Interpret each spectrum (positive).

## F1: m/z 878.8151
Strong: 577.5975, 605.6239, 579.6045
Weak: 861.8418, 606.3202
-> Tentative composition C55H108NO6+. Retention time: 4305 s.

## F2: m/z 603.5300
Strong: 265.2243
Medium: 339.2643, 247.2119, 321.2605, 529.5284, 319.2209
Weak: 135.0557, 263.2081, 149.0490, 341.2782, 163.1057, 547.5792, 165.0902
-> The ion is C39H71O4+. A better scan would help confirm this. Some main peaks are unassigned, so the spectrum may be mixed. Retention time: 4306 s.

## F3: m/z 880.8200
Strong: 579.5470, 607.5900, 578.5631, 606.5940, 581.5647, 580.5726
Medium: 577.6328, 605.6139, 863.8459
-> Tentative composition C55H108NO6+. The selected precursor is its M+2 isotope peak. Retention time: 4308 s.

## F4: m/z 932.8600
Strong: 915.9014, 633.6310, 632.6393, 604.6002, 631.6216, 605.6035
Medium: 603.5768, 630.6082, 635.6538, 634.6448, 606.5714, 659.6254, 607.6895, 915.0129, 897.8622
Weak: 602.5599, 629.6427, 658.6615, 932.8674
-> Tentative composition C59H114NO6+. Retention time: 4308 s.

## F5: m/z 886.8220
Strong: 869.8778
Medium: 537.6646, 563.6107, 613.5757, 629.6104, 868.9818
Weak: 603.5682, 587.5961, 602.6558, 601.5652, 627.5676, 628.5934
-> Tentative composition C57H108NO5+. This ion alone may not settle the call. Retention time: 4312 s.

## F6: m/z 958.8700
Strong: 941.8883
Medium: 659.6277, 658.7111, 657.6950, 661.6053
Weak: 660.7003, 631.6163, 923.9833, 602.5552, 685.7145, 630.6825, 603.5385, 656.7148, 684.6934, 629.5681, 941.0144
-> Tentative composition C61H114NO6+. The selected precursor is its M+2 isotope peak. Retention time: 4314 s.

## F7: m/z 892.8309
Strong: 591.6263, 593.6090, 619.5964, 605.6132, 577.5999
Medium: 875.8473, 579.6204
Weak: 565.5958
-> Tentative composition C56H110NO6+. Retention time: 4314 s.

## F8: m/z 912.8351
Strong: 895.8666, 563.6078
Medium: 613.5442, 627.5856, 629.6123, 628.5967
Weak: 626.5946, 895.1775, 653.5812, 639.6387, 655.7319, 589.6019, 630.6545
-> Tentative composition C59H110NO5+. A better scan would help confirm this. Retention time: 4315 s.

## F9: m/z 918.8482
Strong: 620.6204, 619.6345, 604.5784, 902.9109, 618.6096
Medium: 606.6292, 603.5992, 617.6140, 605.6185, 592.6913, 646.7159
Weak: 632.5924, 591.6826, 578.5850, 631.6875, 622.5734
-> Assigned ions: 591.6826 C42H87+, 578.5850 C38H76NO2+. Tentative composition C58H112NO6+. Retention time: 4317 s.

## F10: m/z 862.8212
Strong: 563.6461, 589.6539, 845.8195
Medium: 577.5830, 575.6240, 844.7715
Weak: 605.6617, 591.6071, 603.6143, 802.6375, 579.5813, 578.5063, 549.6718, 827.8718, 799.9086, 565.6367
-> Tentative composition C55H108NO5+. (p = 0.68). Retention time: 4322 s.
Candidates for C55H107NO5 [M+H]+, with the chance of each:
  CCCCCCCCCCCCCCCCCCCCCCCC=CC(O)C(CO)NC(=O)CCCCCCCCCCCCOC(=O)CCCCCCCCCCCCC 3%
  CCCCCCCCCCCCCCCCCCCCCCC=CC(O)C(CO)NC(=O)CCCCCCCCCCCCCOC(=O)CCCCCCCCCCCCC 3%
  CCCCCCCCCCCCCCCCCCCCCCCCC=CC(O)C(CO)NC(=O)CCCCCCCCCCCOC(=O)CCCCCCCCCCCCC 3%
  CCCCCCCCCC=CC(O)C(CO)NC(=O)CCCCCCCCCCCCCCCCCCCCCCCCCCOC(=O)CCCCCCCCCCCCC 3%
  something else 88%

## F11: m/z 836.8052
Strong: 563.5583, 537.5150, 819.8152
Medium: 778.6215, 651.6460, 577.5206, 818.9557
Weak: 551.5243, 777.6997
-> Tentative composition C53H106NO5+. A better scan would help confirm this. Retention time: 4323 s.

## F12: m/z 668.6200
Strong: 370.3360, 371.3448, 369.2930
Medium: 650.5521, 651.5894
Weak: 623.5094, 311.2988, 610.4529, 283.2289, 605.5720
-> Tentative composition C41H82NO5+. A better scan would help confirm this. Some main peaks are unassigned, so the spectrum may be mixed. Retention time: 4324 s.

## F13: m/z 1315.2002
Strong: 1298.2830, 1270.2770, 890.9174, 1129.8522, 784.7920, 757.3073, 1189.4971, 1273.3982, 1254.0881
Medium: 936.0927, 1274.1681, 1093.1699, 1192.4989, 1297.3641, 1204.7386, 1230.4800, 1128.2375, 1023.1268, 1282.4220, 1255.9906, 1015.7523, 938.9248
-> Tentative composition C90H156NO4+. This ion alone may not settle the call. Some main peaks are unassigned, so the spectrum may be mixed. Retention time: 4326 s.

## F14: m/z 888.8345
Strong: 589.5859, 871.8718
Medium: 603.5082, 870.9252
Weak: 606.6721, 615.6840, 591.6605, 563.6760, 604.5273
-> Tentative composition C57H110NO5+. A better scan would help confirm this. Retention time: 4327 s.

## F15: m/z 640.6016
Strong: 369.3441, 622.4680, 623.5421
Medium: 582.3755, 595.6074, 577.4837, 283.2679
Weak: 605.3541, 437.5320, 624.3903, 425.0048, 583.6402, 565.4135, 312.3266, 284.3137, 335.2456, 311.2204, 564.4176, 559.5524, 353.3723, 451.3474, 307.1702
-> Tentative composition C43H78NO2+. Some main peaks are unassigned, so the spectrum may be mixed. Retention time: 4328 s.

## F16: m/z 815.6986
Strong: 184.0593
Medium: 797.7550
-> Tentative composition C47H96N2O6P+. Retention time: 4333 s.

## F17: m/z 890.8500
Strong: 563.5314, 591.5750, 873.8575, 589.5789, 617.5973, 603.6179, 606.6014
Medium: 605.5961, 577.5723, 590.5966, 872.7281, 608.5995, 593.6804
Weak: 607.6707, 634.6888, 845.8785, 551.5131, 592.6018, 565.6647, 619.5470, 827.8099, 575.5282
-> Tentative composition C57H112NO5+. Retention time: 4333 s.

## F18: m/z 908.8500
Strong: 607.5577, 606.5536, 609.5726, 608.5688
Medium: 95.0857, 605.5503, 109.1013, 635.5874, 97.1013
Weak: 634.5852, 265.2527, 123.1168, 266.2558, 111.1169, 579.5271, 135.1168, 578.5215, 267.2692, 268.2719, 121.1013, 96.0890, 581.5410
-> Tentative composition C57H112NO6+. The selected precursor is its M+2 isotope peak. Retention time: 4333 s.

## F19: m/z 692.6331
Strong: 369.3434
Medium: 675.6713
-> The ion is C47H82NO2+. Some main peaks are unassigned, so the spectrum may be mixed. Retention time: 4337 s.

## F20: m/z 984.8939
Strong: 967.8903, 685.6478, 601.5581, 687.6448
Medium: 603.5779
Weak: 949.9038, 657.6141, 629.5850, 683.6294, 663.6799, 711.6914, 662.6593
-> Tentative composition C63H118NO6+. A better scan would help confirm this. (p = 0.88). Retention time: 4340 s.

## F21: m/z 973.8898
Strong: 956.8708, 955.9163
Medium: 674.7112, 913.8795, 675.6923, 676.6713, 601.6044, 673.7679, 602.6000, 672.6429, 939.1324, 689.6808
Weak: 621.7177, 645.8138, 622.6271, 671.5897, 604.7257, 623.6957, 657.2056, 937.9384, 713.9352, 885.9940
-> Tentative composition C61H117N2O6+. This ion alone may not settle the call. Retention time: 4341 s.

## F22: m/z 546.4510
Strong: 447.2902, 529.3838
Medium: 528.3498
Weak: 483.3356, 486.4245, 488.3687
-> Tentative composition C34H60NO4+. A better scan would help confirm this. Some main peaks are unassigned, so the spectrum may be mixed. Retention time: 4342 s.

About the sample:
Organism: Mus musculus
Instrument: LTQ Orbitrap Velos
Material: lung
Time: 1 days
Method: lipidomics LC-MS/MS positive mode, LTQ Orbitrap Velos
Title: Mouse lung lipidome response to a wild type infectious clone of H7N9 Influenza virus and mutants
